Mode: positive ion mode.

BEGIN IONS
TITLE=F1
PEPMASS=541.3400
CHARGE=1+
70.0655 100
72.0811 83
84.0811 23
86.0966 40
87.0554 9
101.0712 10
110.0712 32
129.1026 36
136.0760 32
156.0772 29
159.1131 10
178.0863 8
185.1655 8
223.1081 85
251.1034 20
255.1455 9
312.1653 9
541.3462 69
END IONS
Fragments with one fitting formula: 159.1131 C7H15N2O2+, 156.0772 C6H10N3O2+, 136.0760 C8H10NO+, 110.0712 C5H8N3+, 101.0712 C4H9N2O+, 87.0554 C3H7N2O+, 86.0966 C5H12N+, 84.0811 C5H10N+, 72.0811 C4H10N+, 70.0655 C4H8N+. Formula: undetermined. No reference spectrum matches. Observed at 0.8 min.

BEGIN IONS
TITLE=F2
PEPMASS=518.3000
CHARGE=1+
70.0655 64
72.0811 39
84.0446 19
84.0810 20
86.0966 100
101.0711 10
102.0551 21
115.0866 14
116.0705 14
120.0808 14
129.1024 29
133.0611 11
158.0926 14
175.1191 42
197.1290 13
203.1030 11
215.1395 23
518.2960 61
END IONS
Fragments with one fitting formula: 158.0926 C6H12N3O2+, 120.0808 C8H10N+, 116.0705 C5H10NO2+, 115.0866 C5H11N2O+, 102.0551 C4H8NO2+, 101.0711 C4H9N2O+, 86.0966 C5H12N+, 84.0810 C5H10N+, 84.0446 C4H6NO+, 72.0811 C4H10N+, 70.0655 C4H8N+. Formula: undetermined. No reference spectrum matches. Observed at 0.8 min.

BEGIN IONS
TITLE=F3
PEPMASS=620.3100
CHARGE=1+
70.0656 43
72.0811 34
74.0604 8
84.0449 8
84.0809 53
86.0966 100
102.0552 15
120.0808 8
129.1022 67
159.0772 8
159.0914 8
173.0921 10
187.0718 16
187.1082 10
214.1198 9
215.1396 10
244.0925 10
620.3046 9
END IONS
Fragments with one fitting formula: 173.0921 C7H13N2O3+, 159.0914 C10H11N2+, 120.0808 C8H10N+, 102.0552 C4H8NO2+, 86.0966 C5H12N+, 84.0809 C5H10N+, 84.0449 C4H6NO+, 74.0604 C3H8NO+, 72.0811 C4H10N+, 70.0656 C4H8N+. Formula: undetermined. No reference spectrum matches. Observed at 1.1 min.

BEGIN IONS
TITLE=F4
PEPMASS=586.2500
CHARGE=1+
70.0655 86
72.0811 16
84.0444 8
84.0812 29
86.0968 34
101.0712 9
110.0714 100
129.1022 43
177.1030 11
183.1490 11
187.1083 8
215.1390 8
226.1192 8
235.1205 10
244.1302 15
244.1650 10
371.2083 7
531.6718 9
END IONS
Fragments with one fitting formula: 110.0714 C5H8N3+, 101.0712 C4H9N2O+, 86.0968 C5H12N+, 84.0812 C5H10N+, 84.0444 C4H6NO+, 72.0811 C4H10N+, 70.0655 C4H8N+. Formula: undetermined. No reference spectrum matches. Observed at 1.3 min.

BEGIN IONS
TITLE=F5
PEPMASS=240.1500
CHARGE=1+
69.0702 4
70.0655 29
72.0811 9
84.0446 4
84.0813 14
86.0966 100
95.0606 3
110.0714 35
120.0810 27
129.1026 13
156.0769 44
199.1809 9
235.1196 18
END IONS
Fragments with one fitting formula: 120.0810 C8H10N+, 110.0714 C5H8N3+, 86.0966 C5H12N+, 84.0813 C5H10N+, 72.0811 C4H10N+, 70.0655 C4H8N+. Formula: undetermined. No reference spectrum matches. Observed at 1.4 min.

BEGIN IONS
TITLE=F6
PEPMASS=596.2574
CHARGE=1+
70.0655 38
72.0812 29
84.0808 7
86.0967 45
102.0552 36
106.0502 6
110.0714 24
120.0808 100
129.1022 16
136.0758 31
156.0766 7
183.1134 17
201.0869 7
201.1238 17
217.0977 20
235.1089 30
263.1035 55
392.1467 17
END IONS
Fragments with one fitting formula: 156.0766 C6H10N3O2+, 136.0758 C8H10NO+, 120.0808 C8H10N+, 110.0714 C5H8N3+, 106.0502 C3H8NO3+, 102.0552 C4H8NO2+, 86.0967 C5H12N+, 84.0808 C5H10N+, 72.0812 C4H10N+, 70.0655 C4H8N+. Formula: undetermined. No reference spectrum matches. Observed at 1.9 min.

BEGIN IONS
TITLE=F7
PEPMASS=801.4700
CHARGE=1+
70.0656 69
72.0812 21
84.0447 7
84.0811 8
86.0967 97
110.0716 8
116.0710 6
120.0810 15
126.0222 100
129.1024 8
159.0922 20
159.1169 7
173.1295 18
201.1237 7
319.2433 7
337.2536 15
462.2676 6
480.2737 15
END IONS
Fragments with one fitting formula: 159.1169 C12H15+, 159.0922 C10H11N2+, 120.0810 C8H10N+, 116.0710 C5H10NO2+, 110.0716 C5H8N3+, 86.0967 C5H12N+, 84.0811 C5H10N+, 84.0447 C4H6NO+, 72.0812 C4H10N+, 70.0656 C4H8N+. Formula: undetermined. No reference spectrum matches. Observed at 3.8 min.

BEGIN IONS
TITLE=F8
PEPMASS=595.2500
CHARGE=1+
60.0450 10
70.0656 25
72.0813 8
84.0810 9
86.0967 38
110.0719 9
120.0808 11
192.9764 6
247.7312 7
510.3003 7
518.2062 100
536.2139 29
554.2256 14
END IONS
Fragments with one fitting formula: 120.0808 C8H10N+, 86.0967 C5H12N+, 84.0810 C5H10N+, 72.0813 C4H10N+, 70.0656 C4H8N+, 60.0450 C2H6NO+. Formula: undetermined. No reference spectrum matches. Observed at 4.8 min.

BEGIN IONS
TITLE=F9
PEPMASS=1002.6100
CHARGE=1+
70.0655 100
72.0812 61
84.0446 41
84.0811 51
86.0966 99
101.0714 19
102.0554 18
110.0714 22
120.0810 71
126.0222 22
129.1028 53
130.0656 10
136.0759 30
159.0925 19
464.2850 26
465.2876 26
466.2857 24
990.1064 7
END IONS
Fragments with one fitting formula: 159.0925 C10H11N2+, 136.0759 C8H10NO+, 130.0656 C9H8N+, 120.0810 C8H10N+, 110.0714 C5H8N3+, 102.0554 C4H8NO2+, 101.0714 C4H9N2O+, 86.0966 C5H12N+, 84.0811 C5H10N+, 84.0446 C4H6NO+, 72.0812 C4H10N+, 70.0655 C4H8N+. Formula: undetermined. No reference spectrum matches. Observed at 4.8 min.

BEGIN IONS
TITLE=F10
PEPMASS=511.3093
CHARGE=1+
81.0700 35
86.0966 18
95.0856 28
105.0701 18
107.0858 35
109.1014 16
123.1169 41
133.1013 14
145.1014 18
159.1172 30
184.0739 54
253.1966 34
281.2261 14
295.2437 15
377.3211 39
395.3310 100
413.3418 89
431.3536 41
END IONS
Mass differences fit SO3 to 431.3536. Fragments with one fitting formula: 159.1172 C12H15+, 145.1014 C11H13+, 133.1013 C10H13+, 123.1169 C9H15+, 109.1014 C8H13+, 107.0858 C8H11+, 105.0701 C8H9+, 95.0856 C7H11+, 86.0966 C5H12N+, 81.0700 C6H9+. Formula: undetermined. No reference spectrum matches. Observed at 5.0 min.

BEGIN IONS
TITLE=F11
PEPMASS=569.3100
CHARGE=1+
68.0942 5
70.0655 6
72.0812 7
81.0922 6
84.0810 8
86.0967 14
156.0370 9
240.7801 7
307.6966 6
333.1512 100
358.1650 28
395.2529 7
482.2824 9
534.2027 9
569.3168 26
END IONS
Fragments with one fitting formula: 86.0967 C5H12N+, 84.0810 C5H10N+, 72.0812 C4H10N+, 70.0655 C4H8N+. Formula: undetermined. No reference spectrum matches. Observed at 5.5 min.

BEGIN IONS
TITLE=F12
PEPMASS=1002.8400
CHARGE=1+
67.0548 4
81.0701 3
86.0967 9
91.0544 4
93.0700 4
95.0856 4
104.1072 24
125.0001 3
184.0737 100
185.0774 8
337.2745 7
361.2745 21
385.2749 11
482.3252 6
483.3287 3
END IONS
Fragments with one fitting formula: 104.1072 C5H14NO+, 86.0967 C5H12N+. Formula: undetermined. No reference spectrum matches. Observed at 5.9 min.

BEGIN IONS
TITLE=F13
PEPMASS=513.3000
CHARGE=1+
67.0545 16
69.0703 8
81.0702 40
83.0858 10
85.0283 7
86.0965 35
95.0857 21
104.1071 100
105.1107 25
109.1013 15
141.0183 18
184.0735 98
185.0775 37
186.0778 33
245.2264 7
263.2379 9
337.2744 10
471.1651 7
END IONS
Fragments with one fitting formula: 109.1013 C8H13+, 104.1071 C5H14NO+, 95.0857 C7H11+, 86.0965 C5H12N+, 85.0283 C4H5O2+, 83.0858 C6H11+, 81.0702 C6H9+, 69.0703 C5H9+, 67.0545 C5H7+. Formula: undetermined. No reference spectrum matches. Observed at 6.5 min.

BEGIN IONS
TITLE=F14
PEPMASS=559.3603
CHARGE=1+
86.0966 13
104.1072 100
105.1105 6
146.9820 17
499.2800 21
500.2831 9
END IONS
Fragments with one fitting formula: 104.1072 C5H14NO+, 86.0966 C5H12N+. Formula: undetermined. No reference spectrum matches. Observed at 6.7 min.

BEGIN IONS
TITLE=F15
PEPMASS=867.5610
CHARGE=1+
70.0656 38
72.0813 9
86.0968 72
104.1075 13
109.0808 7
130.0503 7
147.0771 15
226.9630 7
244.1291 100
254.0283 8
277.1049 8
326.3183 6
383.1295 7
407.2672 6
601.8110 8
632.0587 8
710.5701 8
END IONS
Fragments with one fitting formula: 147.0771 C5H11N2O3+, 130.0503 C5H8NO3+, 104.1075 C5H14NO+, 86.0968 C5H12N+, 72.0813 C4H10N+, 70.0656 C4H8N+. Formula: undetermined. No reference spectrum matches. Observed at 7.0 min.

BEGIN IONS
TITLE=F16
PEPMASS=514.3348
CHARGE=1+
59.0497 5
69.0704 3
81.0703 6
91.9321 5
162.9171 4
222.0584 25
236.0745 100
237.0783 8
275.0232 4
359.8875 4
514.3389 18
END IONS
Fragments with one fitting formula: 81.0703 C6H9+. Tentative formulas, best first: C31H48NO3S+ (score 0.28, explains 75%). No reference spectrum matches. Observed at 9.1 min.

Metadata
Species: Mus musculus
MS platform: Q Exactive
Study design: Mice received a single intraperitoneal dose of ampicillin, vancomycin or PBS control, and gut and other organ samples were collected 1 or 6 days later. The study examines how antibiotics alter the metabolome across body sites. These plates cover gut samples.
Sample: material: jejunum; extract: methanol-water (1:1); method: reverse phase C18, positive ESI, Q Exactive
Data set: ABX 3D Mouse Plates 1-16
Keywords: 3DMouse
